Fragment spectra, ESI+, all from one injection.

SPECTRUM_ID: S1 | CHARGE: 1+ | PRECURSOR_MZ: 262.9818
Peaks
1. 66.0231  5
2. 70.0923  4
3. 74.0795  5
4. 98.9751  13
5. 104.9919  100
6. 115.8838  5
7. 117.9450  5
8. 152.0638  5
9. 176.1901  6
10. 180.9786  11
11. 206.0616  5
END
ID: Reads as inorganic or metal-containing ion. This scan alone may not settle the call. Retention time: 10.8 min. Collision energy 35.

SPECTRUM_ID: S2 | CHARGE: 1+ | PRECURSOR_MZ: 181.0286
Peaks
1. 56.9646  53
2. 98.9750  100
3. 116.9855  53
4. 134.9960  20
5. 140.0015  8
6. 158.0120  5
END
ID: Reads as inorganic or metal-containing ion. Retention time: 10.8 min. Collision energy 35.

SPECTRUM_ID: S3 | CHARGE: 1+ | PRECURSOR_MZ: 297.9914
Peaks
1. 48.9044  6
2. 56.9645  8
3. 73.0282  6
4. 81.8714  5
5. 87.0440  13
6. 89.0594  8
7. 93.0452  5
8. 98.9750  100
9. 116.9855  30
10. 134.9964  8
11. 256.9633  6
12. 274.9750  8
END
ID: Reads as inorganic or metal-containing ion. Retention time: 10.8 min. Collision energy 35.

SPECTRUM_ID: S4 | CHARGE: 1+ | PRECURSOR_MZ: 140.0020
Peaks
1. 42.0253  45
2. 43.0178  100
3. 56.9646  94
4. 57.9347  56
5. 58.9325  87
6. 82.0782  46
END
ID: Reads as inorganic or metal-containing ion. This scan alone may not settle the call. Retention time: 10.8 min. Collision energy 35.

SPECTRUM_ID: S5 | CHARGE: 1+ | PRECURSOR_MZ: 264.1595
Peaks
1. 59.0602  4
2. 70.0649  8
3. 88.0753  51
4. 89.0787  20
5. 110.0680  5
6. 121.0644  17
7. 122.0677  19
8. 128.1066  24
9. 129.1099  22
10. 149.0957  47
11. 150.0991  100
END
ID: C15H22NO3+; most likely C15H21NO3 as [M+H]+. No structure assigned. Some main peaks are unassigned, so the spectrum may be mixed. Retention time: 10.8 min. Collision energy 35.

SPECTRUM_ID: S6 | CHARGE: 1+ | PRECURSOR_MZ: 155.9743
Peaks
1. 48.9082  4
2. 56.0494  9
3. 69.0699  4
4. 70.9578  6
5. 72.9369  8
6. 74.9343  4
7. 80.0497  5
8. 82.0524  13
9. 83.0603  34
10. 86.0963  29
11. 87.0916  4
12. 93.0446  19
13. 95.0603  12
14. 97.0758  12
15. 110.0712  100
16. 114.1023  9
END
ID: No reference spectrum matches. No formula scored well. Retention time: 10.8 min. Collision energy 35.

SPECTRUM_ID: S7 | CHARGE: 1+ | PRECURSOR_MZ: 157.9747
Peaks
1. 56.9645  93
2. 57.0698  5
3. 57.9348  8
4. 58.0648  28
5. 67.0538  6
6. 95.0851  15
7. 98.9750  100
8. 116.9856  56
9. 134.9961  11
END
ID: Reads as inorganic or metal-containing ion. The spectrum may be mixed. Retention time: 10.9 min. Collision energy 35.

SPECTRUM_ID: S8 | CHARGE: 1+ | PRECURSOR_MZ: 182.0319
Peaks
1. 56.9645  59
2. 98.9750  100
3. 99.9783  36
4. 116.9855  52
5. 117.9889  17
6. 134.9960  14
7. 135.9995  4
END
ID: Reads as inorganic or metal-containing ion. Retention time: 10.9 min. Collision energy 35.

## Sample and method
Organism: Homo sapiens
Mass spectrometer: Thermo Orbitrap Fusion Lumos Tribrid
Treatment: CD19 CAR T cell therapy
Clinical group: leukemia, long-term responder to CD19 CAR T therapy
Material: bone marrow serum
Method: HILIC positive
Time: day 28 after CAR T infusion
This injection: sample source: Bone marrow serum
Data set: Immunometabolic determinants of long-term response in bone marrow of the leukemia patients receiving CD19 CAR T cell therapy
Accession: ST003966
